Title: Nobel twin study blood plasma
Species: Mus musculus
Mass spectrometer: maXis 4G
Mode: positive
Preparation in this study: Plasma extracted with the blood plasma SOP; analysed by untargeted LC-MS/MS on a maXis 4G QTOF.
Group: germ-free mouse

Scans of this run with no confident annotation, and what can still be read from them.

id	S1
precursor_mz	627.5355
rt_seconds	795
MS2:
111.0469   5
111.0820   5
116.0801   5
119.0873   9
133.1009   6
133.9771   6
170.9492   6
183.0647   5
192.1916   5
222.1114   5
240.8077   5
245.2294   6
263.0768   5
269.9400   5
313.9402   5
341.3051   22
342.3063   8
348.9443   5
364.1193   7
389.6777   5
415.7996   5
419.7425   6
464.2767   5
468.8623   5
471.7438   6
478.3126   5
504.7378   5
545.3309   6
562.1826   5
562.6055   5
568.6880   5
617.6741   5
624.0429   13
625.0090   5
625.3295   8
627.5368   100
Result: Best ion formula, uncertain: C41H71O4+. This scan alone may not settle the call.

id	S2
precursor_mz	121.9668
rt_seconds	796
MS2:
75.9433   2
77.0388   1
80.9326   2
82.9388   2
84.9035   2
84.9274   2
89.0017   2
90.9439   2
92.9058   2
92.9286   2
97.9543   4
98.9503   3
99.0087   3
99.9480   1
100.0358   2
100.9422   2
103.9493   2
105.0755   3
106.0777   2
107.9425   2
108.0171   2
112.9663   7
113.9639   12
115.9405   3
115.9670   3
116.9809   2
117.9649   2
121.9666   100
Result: Reads as inorganic or metal-containing ion. Estimated probability 0.65.

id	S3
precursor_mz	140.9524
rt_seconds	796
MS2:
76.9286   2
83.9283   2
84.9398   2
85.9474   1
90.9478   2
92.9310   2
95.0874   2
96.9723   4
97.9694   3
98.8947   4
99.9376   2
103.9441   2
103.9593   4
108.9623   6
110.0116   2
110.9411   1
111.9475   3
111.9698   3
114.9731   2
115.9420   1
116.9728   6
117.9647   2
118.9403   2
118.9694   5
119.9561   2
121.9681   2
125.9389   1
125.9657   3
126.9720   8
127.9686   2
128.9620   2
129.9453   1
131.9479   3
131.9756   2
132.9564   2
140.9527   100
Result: Reads as inorganic or metal-containing ion. Estimated probability 0.65.

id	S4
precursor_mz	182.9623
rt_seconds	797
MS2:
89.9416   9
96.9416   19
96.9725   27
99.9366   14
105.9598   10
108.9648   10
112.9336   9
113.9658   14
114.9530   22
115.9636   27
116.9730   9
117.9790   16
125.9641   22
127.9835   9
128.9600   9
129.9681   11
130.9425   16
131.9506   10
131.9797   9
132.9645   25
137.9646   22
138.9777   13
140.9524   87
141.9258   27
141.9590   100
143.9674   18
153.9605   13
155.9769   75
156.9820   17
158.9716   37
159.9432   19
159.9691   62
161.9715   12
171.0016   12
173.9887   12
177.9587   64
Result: Reads as inorganic or metal-containing ion. This scan alone may not settle the call. Estimated probability 0.78.

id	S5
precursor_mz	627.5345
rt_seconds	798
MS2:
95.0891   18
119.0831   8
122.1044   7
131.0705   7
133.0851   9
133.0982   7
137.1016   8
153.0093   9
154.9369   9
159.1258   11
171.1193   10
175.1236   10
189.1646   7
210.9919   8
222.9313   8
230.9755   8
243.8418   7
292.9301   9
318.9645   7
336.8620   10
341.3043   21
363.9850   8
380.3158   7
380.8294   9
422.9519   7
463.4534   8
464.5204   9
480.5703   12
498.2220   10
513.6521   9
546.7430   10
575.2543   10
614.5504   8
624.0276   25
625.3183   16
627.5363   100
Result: Best ion formula, uncertain: C41H71O4+. This scan alone may not settle the call.

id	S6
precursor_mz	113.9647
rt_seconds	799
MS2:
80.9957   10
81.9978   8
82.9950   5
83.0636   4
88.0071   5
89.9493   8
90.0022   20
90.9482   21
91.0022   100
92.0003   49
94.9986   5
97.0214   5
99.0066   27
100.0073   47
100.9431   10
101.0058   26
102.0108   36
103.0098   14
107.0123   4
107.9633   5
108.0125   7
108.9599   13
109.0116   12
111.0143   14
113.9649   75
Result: Likely iron adduct ion: FeC2H4NO+. This scan alone may not settle the call. Estimated probability 0.86.

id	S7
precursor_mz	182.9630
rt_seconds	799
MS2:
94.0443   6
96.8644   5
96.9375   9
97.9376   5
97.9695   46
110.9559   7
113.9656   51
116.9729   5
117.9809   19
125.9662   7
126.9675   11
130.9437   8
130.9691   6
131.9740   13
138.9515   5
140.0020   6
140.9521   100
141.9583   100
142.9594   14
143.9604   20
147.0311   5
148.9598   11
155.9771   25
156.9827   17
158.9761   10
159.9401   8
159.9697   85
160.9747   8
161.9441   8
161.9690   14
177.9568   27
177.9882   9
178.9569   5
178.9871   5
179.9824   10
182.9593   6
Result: Reads as inorganic or metal-containing ion. Estimated probability 0.80.

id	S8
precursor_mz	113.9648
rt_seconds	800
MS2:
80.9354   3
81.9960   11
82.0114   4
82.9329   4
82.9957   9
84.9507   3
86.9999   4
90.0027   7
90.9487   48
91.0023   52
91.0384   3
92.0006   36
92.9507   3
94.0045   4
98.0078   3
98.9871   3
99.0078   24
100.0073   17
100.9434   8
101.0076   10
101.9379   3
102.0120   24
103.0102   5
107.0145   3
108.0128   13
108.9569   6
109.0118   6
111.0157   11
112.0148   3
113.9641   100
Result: No confident formula. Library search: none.

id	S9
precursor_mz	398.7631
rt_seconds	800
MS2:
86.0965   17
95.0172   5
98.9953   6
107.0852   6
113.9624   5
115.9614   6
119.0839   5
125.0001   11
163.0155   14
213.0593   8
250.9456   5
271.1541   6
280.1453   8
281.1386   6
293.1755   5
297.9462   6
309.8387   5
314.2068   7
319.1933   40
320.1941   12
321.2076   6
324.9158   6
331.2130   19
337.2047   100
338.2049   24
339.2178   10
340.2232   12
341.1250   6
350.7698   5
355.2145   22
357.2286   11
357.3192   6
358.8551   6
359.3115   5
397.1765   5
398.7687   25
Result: No confident formula. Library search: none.

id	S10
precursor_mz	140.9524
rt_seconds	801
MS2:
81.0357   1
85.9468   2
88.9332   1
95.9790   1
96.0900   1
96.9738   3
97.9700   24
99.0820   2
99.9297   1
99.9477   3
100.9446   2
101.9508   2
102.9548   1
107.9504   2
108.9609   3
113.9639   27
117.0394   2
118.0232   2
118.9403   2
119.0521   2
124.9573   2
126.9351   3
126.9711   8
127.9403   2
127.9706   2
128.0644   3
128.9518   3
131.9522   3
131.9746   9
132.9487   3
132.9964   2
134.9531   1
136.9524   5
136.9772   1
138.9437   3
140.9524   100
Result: Reads as inorganic or metal-containing ion. Estimated probability 0.65.

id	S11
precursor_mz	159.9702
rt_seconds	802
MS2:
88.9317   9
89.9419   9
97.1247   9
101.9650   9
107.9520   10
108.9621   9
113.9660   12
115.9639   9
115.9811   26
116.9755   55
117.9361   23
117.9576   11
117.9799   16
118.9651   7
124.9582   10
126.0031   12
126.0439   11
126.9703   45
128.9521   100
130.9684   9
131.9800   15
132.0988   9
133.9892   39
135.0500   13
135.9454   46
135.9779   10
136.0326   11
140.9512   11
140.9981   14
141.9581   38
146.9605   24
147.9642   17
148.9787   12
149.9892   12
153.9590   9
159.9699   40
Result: Reads as inorganic or metal-containing ion. Estimated probability 0.65.

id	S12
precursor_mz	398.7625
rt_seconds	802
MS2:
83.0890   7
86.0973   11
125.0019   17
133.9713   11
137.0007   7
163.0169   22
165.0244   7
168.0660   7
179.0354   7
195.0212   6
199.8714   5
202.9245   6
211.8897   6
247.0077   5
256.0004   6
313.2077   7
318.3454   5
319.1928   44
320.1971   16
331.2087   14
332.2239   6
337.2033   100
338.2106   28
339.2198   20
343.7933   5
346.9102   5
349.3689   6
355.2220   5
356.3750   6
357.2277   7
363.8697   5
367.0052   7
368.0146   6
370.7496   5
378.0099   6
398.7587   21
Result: No confident formula. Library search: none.

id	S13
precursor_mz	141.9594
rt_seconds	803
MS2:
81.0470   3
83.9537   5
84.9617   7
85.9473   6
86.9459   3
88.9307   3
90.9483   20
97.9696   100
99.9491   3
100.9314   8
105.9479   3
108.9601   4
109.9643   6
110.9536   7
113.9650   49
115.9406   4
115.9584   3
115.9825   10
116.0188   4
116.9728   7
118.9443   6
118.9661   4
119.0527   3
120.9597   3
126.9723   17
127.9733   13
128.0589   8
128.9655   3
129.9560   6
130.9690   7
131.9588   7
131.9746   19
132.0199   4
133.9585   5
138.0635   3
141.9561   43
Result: Reads as inorganic or metal-containing ion. Estimated probability 0.80.

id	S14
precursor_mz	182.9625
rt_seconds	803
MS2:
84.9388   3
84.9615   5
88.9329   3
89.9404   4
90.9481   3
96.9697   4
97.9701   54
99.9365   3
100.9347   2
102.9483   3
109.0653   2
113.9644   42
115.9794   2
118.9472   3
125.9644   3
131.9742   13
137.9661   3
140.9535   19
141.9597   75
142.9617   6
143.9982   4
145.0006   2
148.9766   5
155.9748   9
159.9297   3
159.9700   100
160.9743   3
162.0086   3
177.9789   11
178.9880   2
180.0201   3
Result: Reads as inorganic or metal-containing ion. Estimated probability 0.80.

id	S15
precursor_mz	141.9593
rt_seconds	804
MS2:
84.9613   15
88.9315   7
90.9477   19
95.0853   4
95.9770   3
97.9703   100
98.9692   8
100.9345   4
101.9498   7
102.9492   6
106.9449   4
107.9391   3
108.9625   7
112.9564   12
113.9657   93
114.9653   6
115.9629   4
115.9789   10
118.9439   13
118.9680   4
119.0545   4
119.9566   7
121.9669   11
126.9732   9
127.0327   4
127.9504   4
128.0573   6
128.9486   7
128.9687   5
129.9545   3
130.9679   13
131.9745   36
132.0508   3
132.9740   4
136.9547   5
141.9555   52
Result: Reads as inorganic or metal-containing ion. Estimated probability 0.80.

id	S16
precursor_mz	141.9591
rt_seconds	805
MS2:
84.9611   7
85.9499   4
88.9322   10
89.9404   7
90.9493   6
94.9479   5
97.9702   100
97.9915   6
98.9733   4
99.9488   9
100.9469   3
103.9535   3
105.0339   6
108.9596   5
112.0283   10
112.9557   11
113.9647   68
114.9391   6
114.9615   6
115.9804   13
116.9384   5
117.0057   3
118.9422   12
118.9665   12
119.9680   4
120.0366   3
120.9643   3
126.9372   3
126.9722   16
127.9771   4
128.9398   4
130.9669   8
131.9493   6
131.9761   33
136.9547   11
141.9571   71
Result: Reads as inorganic or metal-containing ion. Estimated probability 0.80.
